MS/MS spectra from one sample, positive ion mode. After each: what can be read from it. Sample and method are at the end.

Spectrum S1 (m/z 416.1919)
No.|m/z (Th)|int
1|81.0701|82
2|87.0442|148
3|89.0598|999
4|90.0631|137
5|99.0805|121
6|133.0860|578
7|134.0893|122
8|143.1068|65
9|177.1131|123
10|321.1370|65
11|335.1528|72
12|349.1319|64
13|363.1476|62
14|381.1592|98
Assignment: C19H30NO9+; most likely C19H26O9 as [M+NH4]+. No structure assigned. A better scan would help confirm this. Retention time: 360 s.

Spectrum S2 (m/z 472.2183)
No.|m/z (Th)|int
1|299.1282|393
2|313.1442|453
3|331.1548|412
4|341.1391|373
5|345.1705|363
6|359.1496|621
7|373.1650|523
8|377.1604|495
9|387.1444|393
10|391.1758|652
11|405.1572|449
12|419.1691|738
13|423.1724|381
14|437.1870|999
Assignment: Ion formula C22H34NO10+; adduct and structure open. Retention time: 360 s.

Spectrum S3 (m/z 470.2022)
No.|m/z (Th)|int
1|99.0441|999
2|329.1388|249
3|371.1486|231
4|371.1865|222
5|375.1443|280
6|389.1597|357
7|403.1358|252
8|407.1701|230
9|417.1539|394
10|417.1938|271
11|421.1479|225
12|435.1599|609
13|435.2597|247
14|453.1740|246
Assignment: C22H32NO10+; most likely C22H28O10 as [M+NH4]+. No structure assigned. Retention time: 360 s.

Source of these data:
Source given for the study: environmental samples
MS platform: Q Exactive
Study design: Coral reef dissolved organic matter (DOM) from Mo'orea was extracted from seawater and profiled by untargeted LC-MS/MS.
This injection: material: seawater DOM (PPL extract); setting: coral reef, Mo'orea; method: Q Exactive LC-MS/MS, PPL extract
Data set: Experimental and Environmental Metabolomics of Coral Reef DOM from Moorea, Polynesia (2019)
